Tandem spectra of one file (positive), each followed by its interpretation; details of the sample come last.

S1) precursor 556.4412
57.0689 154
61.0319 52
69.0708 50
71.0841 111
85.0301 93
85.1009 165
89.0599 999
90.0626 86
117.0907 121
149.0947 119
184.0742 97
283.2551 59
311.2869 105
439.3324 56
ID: [M+NH4]+ of C28H58O9; a weak lead is Octaethylene glycol monododecyl ether, CCCCCCCCCCCCOCCOCCOCCOCCOCCOCCOCCOCCO or something close to it. This scan alone may not settle the call. (p = 0.70). Elutes at 6.1 min.
Peak assignments: 117.0907 C6H13O2+; 89.0599 C4H9O2+; 85.1009 C6H13+; 69.0708 C5H9+; 57.0689 C4H9+
Structure candidates for C28H58O9 [M+NH4]+, most likely first: Octaethylene glycol monododecyl ether, CCCCCCCCCCCCOCCOCCOCCOCCOCCOCCOCCOCCO (70%); not listed (30%)

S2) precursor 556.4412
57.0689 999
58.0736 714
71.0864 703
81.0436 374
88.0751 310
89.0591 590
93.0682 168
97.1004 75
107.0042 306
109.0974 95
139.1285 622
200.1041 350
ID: Ion formula probably C28H62NO9+. (p = 0.71). Elutes at 6.1 min.
Peak assignments: 97.1004 C7H13+; 89.0591 C4H9O2+; 71.0864 C5H11+; 57.0689 C4H9+

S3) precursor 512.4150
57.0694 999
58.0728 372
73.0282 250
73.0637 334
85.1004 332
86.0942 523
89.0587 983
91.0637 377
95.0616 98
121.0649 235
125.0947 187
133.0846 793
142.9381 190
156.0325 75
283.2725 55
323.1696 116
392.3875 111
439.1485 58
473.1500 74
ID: Ion formula probably C26H58NO8+. (p = 0.74). Elutes at 6.1 min.
Peak assignments: 121.0649 C8H9O+; 89.0587 C4H9O2+; 85.1004 C6H13+; 73.0282 C3H5O2+; 57.0694 C4H9+

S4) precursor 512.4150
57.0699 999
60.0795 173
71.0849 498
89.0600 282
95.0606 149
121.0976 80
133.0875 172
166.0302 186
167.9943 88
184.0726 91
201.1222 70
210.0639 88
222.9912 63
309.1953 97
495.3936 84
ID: [M+NH4]+ of C26H54O8; probably Dodecylheptaglycol, CCCCCCCCCCCCOCCOCCOCCOCCOCCOCCOCCO or a near isomer. (p = 0.72). Elutes at 6.1 min.
Peak assignments: 89.0600 C4H9O2+; 71.0849 C5H11+; 57.0699 C4H9+
Structure candidates for C26H54O8 [M+NH4]+, most likely first: Dodecylheptaglycol, CCCCCCCCCCCCOCCOCCOCCOCCOCCOCCOCCO (72%); not listed (28%)

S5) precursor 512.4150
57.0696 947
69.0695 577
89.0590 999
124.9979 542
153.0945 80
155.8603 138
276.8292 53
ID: Ion formula probably C26H58NO8+. (p = 0.71). Elutes at 6.1 min.
Peak assignments: 89.0590 C4H9O2+; 69.0695 C5H9+; 57.0696 C4H9+
Structure candidates for C26H54O8 [M+NH4]+, most likely first: Dodecylheptaglycol, CCCCCCCCCCCCOCCOCCOCCOCCOCCOCCOCCO (30%); not listed (70%)

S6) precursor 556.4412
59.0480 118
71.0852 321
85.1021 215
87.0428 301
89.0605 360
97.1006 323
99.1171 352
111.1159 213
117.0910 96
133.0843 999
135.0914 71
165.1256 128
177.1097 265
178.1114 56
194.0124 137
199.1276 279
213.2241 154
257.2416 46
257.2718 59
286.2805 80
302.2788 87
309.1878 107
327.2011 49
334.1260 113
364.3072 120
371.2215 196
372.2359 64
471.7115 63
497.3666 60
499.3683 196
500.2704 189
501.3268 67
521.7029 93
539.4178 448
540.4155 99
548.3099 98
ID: Likely formula C28H58O9 ([M+NH4]+, ion C28H62NO9+). Elutes at 6.1 min.

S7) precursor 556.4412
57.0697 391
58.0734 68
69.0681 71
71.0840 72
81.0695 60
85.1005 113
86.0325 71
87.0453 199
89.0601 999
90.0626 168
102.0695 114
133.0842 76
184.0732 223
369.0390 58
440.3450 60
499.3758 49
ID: Likely formula C28H58O9 ([M+NH4]+, ion C28H62NO9+). This scan alone may not settle the call. (p = 0.93). Elutes at 6.1 min.
Peak assignments: 89.0601 C4H9O2+; 85.1005 C6H13+; 81.0695 C6H9+; 57.0697 C4H9+
Structure candidates for C28H58O9 [M+NH4]+, most likely first: Octaethylene glycol monododecyl ether, CCCCCCCCCCCCOCCOCCOCCOCCOCCOCCOCCOCCO (45%); CCCCCCOCCOCCOCCOCCOCCOCCOCCOCCOCCCCCC (3%); not listed (52%)

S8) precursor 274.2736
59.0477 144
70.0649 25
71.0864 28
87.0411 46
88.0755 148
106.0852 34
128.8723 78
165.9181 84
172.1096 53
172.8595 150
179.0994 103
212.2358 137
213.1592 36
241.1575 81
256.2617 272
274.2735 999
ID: Likely formula C16H35NO2 ([M+H]+, ion C16H36NO2+). Elutes at 6.1 min.

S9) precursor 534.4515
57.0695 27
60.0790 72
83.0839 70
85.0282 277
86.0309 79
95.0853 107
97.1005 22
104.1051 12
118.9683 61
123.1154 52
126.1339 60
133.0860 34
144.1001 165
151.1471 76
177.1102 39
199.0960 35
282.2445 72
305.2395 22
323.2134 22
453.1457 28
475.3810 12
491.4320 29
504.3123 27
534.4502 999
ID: Probably CAR 26:3, C33H60NO4, as [M]+. Elutes at 6.1 min.

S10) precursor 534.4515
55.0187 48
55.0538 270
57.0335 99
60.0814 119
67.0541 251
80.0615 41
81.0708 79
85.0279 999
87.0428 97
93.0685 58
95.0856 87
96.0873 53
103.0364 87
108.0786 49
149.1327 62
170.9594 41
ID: Likely formula C33H60NO4 ([M]+, ion C33H60NO4+). (p = 0.89). Elutes at 6.1 min.
Peak assignments: 149.1327 C11H17+; 95.0856 C7H11+; 85.0279 C4H5O2+; 81.0708 C6H9+; 67.0541 C5H7+; 60.0814 C3H10N+; 57.0335 C3H5O+; 55.0538 C4H7+; 55.0187 C3H3O+

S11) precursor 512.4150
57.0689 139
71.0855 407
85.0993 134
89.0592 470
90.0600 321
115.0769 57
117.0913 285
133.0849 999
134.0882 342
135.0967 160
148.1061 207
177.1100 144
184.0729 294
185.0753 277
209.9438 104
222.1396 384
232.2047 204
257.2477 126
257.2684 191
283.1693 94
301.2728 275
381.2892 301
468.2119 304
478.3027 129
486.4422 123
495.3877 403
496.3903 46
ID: Ion formula C26H58NO8+; adduct and structure open. Elutes at 6.1 min.

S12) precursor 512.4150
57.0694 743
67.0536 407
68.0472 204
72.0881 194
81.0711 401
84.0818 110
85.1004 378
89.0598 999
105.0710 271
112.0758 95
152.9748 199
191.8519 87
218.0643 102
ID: Likely formula C26H54O8 ([M+NH4]+, ion C26H58NO8+). This scan alone may not settle the call. (p = 0.76). Elutes at 6.1 min.
Peak assignments: 89.0598 C4H9O2+; 85.1004 C6H13+; 67.0536 C5H7+; 57.0694 C4H9+
Structure candidates for C26H54O8 [M+NH4]+, most likely first: Dodecylheptaglycol, CCCCCCCCCCCCOCCOCCOCCOCCOCCOCCOCCO (35%); CCCCCCOCCOCCOCCOCCOCCOCCOCCOCCCCCC (5%); not listed (60%)

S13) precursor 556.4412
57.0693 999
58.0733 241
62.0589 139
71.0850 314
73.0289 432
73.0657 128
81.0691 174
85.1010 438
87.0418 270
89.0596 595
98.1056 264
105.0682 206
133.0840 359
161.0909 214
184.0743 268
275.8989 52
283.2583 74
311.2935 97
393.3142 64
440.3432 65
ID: [M+NH4]+ of C28H58O9; probably Octaethylene glycol monododecyl ether, CCCCCCCCCCCCOCCOCCOCCOCCOCCOCCOCCOCCO or a near isomer. Likely class: Organooxygen compounds. (p = 0.74). Elutes at 6.1 min.
Peak assignments: 89.0596 C4H9O2+; 85.1010 C6H13+; 81.0691 C6H9+; 73.0657 C4H9O+; 73.0289 C3H5O2+; 71.0850 C5H11+; 57.0693 C4H9+
Structure candidates for C28H58O9 [M+NH4]+, most likely first: Octaethylene glycol monododecyl ether, CCCCCCCCCCCCOCCOCCOCCOCCOCCOCCOCCOCCO (74%); CCCCCCOCCOCCOCCOCCOCCOCCOCCOCCOCCCCCC (4%); not listed (22%)

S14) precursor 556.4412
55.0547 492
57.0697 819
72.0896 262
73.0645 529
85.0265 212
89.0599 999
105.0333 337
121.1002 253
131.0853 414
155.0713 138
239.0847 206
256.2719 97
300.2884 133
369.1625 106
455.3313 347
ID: Ion formula probably C28H62NO9+. (p = 0.67). Elutes at 6.2 min.
Peak assignments: 300.2884 C18H38NO2+; 131.0853 C10H11+; 121.1002 C9H13+; 105.0333 C7H5O+; 89.0599 C4H9O2+; 73.0645 C4H9O+; 57.0697 C4H9+; 55.0547 C4H7+
Structure candidates for C28H58O9 [M+NH4]+, most likely first: Octaethylene glycol monododecyl ether, CCCCCCCCCCCCOCCOCCOCCOCCOCCOCCOCCOCCO (44%); CCCCCCOCCOCCOCCOCCOCCOCCOCCOCCOCCCCCC (3%); not listed (53%)

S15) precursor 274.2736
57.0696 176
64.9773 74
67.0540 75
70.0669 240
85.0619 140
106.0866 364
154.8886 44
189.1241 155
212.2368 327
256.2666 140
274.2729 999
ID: Likely formula C16H35NO2 ([M+H]+, ion C16H36NO2+). (p = 0.82). Elutes at 6.2 min.
Peak assignments: 274.2729 precursor; 212.2368 C14H30N+ (C2H6O2 lost); 106.0866 C4H12NO2+ (C12H24 lost); 67.0540 C5H7+; 57.0696 C4H9+
Structure candidates, most likely first: Lauryldiethanolamine, CCCCCCCCCCCCN(CCO)CCO as [M+H]+ (44%); Palmitic acid, CCCCCCCCCCCCCCCC(=O)O as [M+NH4]+ (5%); not listed (51%)

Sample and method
Source: Tunicata
Instrument: 6545 Q-TOF LC/MS
Preparation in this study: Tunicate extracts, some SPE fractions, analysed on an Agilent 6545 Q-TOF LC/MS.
Material: tunicate
Method: Agilent 6545 Q-TOF LC/MS
Project: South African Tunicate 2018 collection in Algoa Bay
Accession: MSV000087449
